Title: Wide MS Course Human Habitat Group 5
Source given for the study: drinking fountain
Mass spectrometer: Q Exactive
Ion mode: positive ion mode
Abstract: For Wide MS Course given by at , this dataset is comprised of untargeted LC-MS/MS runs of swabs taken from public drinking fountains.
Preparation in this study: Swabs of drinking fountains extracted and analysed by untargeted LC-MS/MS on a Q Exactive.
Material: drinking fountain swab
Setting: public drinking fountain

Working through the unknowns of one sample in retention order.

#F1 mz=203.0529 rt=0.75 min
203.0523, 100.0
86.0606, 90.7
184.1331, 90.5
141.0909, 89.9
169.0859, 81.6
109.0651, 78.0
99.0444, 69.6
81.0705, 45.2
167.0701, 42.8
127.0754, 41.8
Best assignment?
No formula scored well. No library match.

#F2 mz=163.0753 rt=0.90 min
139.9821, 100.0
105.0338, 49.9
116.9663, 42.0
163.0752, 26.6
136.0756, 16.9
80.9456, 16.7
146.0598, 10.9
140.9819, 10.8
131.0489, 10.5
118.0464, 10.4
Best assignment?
Composition C10H11O2+; not identified further. Much of the strong signal is not assigned to this ion.

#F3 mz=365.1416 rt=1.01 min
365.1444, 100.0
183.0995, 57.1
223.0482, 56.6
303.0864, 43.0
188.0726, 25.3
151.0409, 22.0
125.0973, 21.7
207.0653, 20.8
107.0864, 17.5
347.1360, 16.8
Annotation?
Low-mass fragments fit 107.0864 C8H11+. No formula scored well. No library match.

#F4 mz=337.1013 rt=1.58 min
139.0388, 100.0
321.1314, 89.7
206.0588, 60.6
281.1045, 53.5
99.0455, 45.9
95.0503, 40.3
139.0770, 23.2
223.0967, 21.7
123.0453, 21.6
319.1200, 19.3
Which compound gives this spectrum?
No formula scored well. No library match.

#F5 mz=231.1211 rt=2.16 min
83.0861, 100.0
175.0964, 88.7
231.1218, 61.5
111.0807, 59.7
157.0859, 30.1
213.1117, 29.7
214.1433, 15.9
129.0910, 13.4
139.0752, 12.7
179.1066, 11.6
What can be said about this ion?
Tentative composition C11H19O5+. A better scan would help confirm this. Confidence 0.82.
Peak assignments: 231.1218 = C11H19O5+ precursor; 213.1117 = C11H17O4+ (H2O lost); 175.0964 = C8H15O4+ (C3H4O lost); 157.0859 = C8H13O3+ (C3H6O2 lost); 139.0752 = C8H11O2+ (C3H8O3 lost); 129.0910 = C7H13O2+; 111.0807 = C7H11O+; 83.0861 = C6H11+

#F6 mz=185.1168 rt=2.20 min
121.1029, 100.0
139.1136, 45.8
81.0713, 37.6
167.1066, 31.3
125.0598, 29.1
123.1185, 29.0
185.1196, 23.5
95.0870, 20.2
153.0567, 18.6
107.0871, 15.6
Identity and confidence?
Composition C10H17O3+; not identified further. This ion alone may not settle the call.

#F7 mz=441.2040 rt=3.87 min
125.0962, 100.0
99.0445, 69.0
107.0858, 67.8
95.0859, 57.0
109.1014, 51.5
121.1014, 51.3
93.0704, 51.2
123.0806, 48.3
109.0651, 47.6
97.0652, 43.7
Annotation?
Low-mass fragments fit 109.1014 C8H13+, 109.0651 C7H9O+, 107.0858 C8H11+, 99.0445 C5H7O2+, 97.0652 C6H9O+, 95.0859 C7H11+, 93.0704 C7H9+. Ranked ion formulas (unconfirmed): C29H29O4+ 0.17. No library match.

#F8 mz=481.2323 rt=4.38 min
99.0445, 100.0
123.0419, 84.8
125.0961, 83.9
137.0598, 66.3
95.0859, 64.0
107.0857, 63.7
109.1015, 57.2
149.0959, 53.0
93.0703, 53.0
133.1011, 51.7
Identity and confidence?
Low-mass fragments fit 109.1015 C8H13+, 107.0857 C8H11+, 99.0445 C5H7O2+, 95.0859 C7H11+, 93.0703 C7H9+. No formula scored well. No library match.

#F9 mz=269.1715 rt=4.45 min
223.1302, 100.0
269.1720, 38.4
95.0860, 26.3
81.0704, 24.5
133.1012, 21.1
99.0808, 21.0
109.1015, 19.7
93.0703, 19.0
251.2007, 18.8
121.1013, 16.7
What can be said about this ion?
Losses from the precursor: C2H6O to 223.1302. Low-mass fragments fit 99.0808 C6H11O+. No formula scored well. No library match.

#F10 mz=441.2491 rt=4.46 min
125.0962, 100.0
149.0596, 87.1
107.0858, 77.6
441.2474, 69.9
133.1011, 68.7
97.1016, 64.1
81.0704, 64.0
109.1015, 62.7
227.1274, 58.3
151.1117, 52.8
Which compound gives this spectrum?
Tentative composition C23H37O8+. Confidence 0.56.
Peak assignments: 441.2474 = C23H37O8+ precursor; 227.1274 = C12H19O4+; 151.1117 = C10H15O+; 149.0596 = C9H9O2+; 109.1015 = C8H13+; 107.0858 = C8H11+; 97.1016 = C7H13+; 81.0704 = C6H9+

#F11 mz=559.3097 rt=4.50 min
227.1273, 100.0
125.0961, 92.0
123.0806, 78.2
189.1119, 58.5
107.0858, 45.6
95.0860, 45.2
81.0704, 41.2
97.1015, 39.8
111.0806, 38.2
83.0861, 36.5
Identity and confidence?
Ranked ion formulas (unconfirmed): C28H47O11+ 0.65. Top candidate: [M+H]+ of C28H46O11. Under C28H47O11+: peaks explained: 227.1273 C12H19O4+, 189.1119 C9H17O4+, 111.0806 C7H11O+, 107.0858 C8H11+, 97.1015 C7H13+, 95.0860 C7H11+, 83.0861 C6H11+, 81.0704 C6H9+. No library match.

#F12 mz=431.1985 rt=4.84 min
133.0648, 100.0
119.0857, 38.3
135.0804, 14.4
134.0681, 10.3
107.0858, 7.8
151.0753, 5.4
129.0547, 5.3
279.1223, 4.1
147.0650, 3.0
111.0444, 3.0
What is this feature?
Low-mass fragments fit 119.0857 C9H11+, 107.0858 C8H11+. No formula scored well. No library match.

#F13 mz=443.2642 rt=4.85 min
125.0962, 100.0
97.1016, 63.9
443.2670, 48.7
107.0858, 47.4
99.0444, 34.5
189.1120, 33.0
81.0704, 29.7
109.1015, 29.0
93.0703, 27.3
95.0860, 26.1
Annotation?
Composition C23H39O8+; not identified further. A better scan would help confirm this. Confidence 0.92.
Peak assignments: 443.2670 = C23H39O8+ precursor; 189.1120 = C9H17O4+; 109.1015 = C8H13+; 107.0858 = C8H11+; 99.0444 = C5H7O2+; 97.1016 = C7H13+; 95.0860 = C7H11+; 93.0703 = C7H9+; 81.0704 = C6H9+

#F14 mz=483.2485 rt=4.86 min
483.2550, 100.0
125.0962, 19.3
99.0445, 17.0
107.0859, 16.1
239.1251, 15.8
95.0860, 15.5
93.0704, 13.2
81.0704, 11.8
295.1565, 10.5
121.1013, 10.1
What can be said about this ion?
Ranked ion formulas (unconfirmed): C27H35N2O6+ 0.58. Under C27H35N2O6+: fragments: 239.1251 C8H19N2O6+, 107.0859 C8H11+, 99.0445 C5H7O2+, 95.0860 C7H11+, 93.0704 C7H9+, 81.0704 C6H9+. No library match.

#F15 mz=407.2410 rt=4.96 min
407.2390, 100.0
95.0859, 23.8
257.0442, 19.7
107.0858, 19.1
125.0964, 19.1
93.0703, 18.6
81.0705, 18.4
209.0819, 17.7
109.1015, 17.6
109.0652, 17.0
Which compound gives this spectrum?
Tentative composition C21H36NaO6+. This ion alone may not settle the call. Confidence 0.85.
Peak assignments: 407.2390 = C21H36NaO6+ precursor; 209.0819 = C11H13O4+; 109.1015 = C8H13+; 109.0652 = C7H9O+; 107.0858 = C8H11+; 95.0859 = C7H11+; 93.0703 = C7H9+; 81.0705 = C6H9+

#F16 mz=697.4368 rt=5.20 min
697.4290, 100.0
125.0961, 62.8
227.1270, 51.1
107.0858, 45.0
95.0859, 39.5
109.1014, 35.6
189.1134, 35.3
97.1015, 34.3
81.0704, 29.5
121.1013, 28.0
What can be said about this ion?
Ranked ion formulas (unconfirmed): C34H65O14+ 0.57. Top candidate: [M+H]+ of C34H64O14. Under C34H65O14+: peaks explained: 227.1270 C12H19O4+, 109.1014 C8H13+, 107.0858 C8H11+, 97.1015 C7H13+, 95.0859 C7H11+, 81.0704 C6H9+. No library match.

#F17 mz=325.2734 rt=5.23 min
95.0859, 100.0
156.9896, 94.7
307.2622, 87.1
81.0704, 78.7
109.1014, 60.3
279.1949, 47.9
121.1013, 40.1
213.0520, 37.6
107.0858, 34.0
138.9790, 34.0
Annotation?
C20H37O3+; most likely C20H36O3 as [M+H]+. No structure assigned. Confidence 0.85.
Peak assignments: 307.2622 = C20H35O2+ (H2O lost); 109.1014 = C8H13+; 107.0858 = C8H11+; 95.0859 = C7H11+; 81.0704 = C6H9+

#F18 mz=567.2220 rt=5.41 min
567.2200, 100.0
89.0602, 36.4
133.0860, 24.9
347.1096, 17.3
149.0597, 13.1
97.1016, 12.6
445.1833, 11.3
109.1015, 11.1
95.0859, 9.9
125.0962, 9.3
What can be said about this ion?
C29H36NaO10+; most likely C29H36O10 as [M+Na]+. No structure assigned. A better scan would help confirm this. Confidence 0.70.
Ranked candidates for C29H36O10 [M+Na]+: 10-Deacetylbaccatin III, CC(=O)OC12COC1CC(O)C1(C)C(=O)C(O)C3=C(C)C(O)CC(O)(C(OC(=O)c4ccccc4)C21)C3(C)C 0.38; C=C(C)C12OC3(C)OC1C1C(O)C(C)(O)C(O)C4(O)C(O)C(C)=CC4C1(O3)C(C)C2OC(=O)c1ccccc1 0.05; none of these 0.57
Peak assignments: 567.2200 = C29H36NaO10+ precursor; 445.1833 = C22H30NaO8+; 347.1096 = C16H20NaO7+; 149.0597 = C9H9O2+; 109.1015 = C8H13+; 97.1016 = C7H13+; 95.0859 = C7H11+; 89.0602 = C4H9O2+

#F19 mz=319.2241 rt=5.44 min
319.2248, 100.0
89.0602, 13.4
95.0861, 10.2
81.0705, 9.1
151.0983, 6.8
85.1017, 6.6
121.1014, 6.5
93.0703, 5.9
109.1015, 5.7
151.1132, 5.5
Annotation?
Tentative composition C18H32NaO3+. Confidence 0.78.
Peak assignments: 319.2248 = C18H32NaO3+ precursor; 109.1015 = C8H13+; 95.0861 = C7H11+; 93.0703 = C7H9+; 85.1017 = C6H13+; 81.0705 = C6H9+

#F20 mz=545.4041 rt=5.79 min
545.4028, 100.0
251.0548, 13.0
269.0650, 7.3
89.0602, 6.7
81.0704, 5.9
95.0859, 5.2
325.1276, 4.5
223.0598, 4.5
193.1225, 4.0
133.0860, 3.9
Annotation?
C28H58NaO8+; most likely C28H58O8 as [M+Na]+. No structure assigned. Likely class: Organooxygen compounds. This ion alone may not settle the call. Confidence 0.86.
Peak assignments: 545.4028 = C28H58NaO8+ precursor; 193.1225 = C12H17O2+; 95.0859 = C7H11+; 81.0704 = C6H9+

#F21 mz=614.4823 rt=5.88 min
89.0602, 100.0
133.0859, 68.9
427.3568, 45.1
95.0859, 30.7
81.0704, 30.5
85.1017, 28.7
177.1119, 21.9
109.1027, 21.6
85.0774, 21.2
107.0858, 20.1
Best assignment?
Tentative composition C31H68NO10+. Confidence 0.61.
Ranked candidates for C31H64O10 [M+NH4]+: CCCCCCCCCCCCCOCCOCCOCCOCCOCCOCCOCCOCCOCCO 0.14; none of these 0.86
Peak assignments: 177.1119 = C8H17O4+; 107.0858 = C8H11+; 95.0859 = C7H11+; 89.0602 = C4H9O2+; 85.1017 = C6H13+; 81.0704 = C6H9+

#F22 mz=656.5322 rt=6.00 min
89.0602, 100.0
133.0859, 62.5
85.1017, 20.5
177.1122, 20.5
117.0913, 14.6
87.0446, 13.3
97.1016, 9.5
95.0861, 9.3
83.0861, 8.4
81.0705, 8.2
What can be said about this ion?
[M+NH4]+ of C34H70O10; a weak lead is CCCCCCCCCCCCCCCCOCCOCCOCCOCCOCCOCCOCCOCCOCCO or something close to it. Likely class: Organooxygen compounds. Confidence 0.52.
Ranked candidates for C34H70O10 [M+NH4]+: CCCCCCCCCCCCCCCCOCCOCCOCCOCCOCCOCCOCCOCCOCCO 0.49; none of these 0.51
Peak assignments: 117.0913 = C6H13O2+; 97.1016 = C7H13+; 95.0861 = C7H11+; 87.0446 = C4H7O2+; 85.1017 = C6H13+; 83.0861 = C6H11+; 81.0705 = C6H9+

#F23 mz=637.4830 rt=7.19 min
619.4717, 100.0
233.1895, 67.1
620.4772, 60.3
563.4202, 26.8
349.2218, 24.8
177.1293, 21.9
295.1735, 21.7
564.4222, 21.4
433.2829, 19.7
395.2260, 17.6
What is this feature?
Losses from the precursor: H2O to 619.4717. No formula scored well. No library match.

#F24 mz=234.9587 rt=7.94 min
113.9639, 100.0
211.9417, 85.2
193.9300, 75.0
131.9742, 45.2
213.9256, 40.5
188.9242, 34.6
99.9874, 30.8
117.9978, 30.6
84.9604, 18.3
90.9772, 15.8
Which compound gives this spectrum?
Reads as inorganic or metal-containing ion. Confidence 0.80.
